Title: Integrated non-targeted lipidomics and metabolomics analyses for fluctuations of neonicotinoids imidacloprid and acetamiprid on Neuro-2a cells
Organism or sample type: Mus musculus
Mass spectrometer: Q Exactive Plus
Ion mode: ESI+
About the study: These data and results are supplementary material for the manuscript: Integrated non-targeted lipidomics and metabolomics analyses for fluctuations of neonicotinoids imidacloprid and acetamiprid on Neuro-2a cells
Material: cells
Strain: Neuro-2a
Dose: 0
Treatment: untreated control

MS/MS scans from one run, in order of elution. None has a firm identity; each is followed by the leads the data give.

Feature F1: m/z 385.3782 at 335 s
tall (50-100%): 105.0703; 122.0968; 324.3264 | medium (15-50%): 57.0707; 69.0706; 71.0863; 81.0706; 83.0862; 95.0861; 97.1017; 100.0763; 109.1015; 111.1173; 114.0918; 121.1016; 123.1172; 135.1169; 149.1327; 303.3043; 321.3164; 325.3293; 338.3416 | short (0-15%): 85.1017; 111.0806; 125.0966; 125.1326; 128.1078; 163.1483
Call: Candidate ion formulas, none certain: C23H49N2O2+ 0.55. If right, neutral C23H48N2O2, [M+H]+. Under C23H49N2O2+: fragments: 338.3416 C22H44NO+, 324.3264 C21H42NO+, 321.3164 C22H41O+, 163.1483 C12H19+, 149.1327 C11H17+, 135.1169 C10H15+, 128.1078 C7H14NO+, 125.1326 C9H17+, 125.0966 C8H13O+, 122.0968 C8H12N+, 121.1016 C9H13+, 114.0918 C6H12NO+, 111.1173 C8H15+, 111.0806 C7H11O+, 109.1015 C8H13+, 105.0703 C8H9+, 100.0763 C5H10NO+, 97.1017 C7H13+, 95.0861 C7H11+, 85.1017 C6H13+, 83.0862 C6H11+, 81.0706 C6H9+, 71.0863 C5H11+, 69.0706 C5H9+, 57.0707 C4H9+.

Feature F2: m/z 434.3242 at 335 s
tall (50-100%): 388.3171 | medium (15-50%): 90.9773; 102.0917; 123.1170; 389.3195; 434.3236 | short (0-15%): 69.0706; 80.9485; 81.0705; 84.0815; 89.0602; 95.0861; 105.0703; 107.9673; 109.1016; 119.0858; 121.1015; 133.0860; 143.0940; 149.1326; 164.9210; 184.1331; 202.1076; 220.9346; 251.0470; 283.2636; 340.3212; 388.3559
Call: By mass alone: 121.1015 C9H13+, 109.1016 C8H13+, 102.0917 C5H12NO+, 95.0861 C7H11+, 89.0602 C4H9O2+, 81.0705 C6H9+.

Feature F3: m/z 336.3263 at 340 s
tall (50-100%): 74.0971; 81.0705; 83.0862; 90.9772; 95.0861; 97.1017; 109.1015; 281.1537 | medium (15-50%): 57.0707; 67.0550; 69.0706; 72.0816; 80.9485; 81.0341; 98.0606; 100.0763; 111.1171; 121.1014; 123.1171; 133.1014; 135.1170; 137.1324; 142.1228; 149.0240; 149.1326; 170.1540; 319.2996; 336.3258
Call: Ion formula probably C22H42NO+. Estimated probability 0.72.
Annotated peaks: 336.3258 C22H42NO+ precursor; 319.2996 C22H39O+; 170.1540 C10H20NO+; 149.1326 C11H17+; 142.1228 C8H16NO+; 137.1324 C10H17+; 135.1170 C10H15+; 133.1014 C10H13+; 121.1014 C9H13+; 111.1171 C8H15+; 109.1015 C8H13+; 100.0763 C5H10NO+; 98.0606 C5H8NO+; 97.1017 C7H13+; 95.0861 C7H11+; 83.0862 C6H11+; 81.0705 C6H9+; 81.0341 C5H5O+; 74.0971 C4H12N+; 72.0816 C4H10N+; 69.0706 C5H9+; 67.0550 C5H7+; 57.0707 C4H9+

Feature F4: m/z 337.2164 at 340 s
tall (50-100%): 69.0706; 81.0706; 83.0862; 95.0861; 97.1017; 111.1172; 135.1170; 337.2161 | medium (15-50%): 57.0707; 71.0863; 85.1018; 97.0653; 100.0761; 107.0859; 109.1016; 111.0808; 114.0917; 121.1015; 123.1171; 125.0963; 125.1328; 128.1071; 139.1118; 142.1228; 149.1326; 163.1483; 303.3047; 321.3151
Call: By mass alone: 163.1483 C12H19+, 149.1326 C11H17+, 135.1170 C10H15+, 125.1328 C9H17+, 125.0963 C8H13O+, 121.1015 C9H13+, 114.0917 C6H12NO+, 111.1172 C8H15+, 111.0808 C7H11O+, 109.1016 C8H13+, 107.0859 C8H11+, 100.0761 C5H10NO+, 97.1017 C7H13+, 97.0653 C6H9O+, 95.0861 C7H11+, 85.1018 C6H13+, 83.0862 C6H11+, 81.0706 C6H9+, 71.0863 C5H11+, 69.0706 C5H9+, 57.0707 C4H9+.

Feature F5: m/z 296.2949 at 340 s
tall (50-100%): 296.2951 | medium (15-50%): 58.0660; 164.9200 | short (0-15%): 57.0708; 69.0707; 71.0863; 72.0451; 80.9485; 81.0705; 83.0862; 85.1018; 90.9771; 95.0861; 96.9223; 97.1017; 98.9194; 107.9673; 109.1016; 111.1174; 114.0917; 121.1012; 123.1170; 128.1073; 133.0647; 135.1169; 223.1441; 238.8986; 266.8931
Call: Ion formula probably C19H38NO+. Estimated probability 0.54.
Annotated peaks: 296.2951 C19H38NO+ precursor; 135.1169 C10H15+; 128.1073 C7H14NO+; 121.1012 C9H13+; 114.0917 C6H12NO+; 111.1174 C8H15+; 109.1016 C8H13+; 97.1017 C7H13+; 95.0861 C7H11+; 85.1018 C6H13+; 83.0862 C6H11+; 81.0705 C6H9+; 72.0451 C3H6NO+; 71.0863 C5H11+; 69.0707 C5H9+; 58.0660 C3H8N+; 57.0708 C4H9+

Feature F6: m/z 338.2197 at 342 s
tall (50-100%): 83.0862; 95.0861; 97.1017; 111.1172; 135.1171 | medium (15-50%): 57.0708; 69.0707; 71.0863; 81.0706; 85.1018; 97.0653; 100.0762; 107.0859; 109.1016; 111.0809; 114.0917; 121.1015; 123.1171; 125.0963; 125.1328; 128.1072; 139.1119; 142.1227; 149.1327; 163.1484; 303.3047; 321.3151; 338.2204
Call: By mass alone: 163.1484 C12H19+, 149.1327 C11H17+, 135.1171 C10H15+, 128.1072 C7H14NO+, 125.1328 C9H17+, 125.0963 C8H13O+, 121.1015 C9H13+, 114.0917 C6H12NO+, 111.1172 C8H15+, 111.0809 C7H11O+, 109.1016 C8H13+, 107.0859 C8H11+, 100.0762 C5H10NO+, 97.1017 C7H13+, 97.0653 C6H9O+, 95.0861 C7H11+, 85.1018 C6H13+, 83.0862 C6H11+, 81.0706 C6H9+, 71.0863 C5H11+, 69.0707 C5H9+, 57.0708 C4H9+.

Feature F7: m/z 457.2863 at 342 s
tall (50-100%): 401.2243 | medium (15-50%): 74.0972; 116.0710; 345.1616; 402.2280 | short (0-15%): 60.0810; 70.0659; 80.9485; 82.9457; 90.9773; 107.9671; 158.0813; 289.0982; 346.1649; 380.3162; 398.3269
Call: Precursor loses C4H8 to 401.2243. By mass alone: 116.0710 C5H10NO2+, 74.0972 C4H12N+.

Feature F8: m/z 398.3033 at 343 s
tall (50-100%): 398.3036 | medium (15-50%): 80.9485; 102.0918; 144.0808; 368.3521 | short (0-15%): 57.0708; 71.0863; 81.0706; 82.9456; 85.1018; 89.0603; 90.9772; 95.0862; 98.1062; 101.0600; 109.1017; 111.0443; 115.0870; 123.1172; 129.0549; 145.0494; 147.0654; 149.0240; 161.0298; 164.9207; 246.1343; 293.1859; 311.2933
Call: C24H41NNaO2+; most likely C24H41NO2 as [M+Na]+. No structure assigned. This ion alone may not settle the call. Estimated probability 0.77.
Annotated peaks: 398.3036 C24H41NNaO2+ precursor; 145.0494 C7H8NNaO+•; 144.0808 C10H10N+; 129.0549 C7H8NNa+•; 111.0443 C6H7O2+; 109.1017 C8H13+; 102.0918 C5H12NO+; 101.0600 C5H9O2+; 95.0862 C7H11+; 85.1018 C6H13+; 81.0706 C6H9+; 71.0863 C5H11+; 57.0708 C4H9+
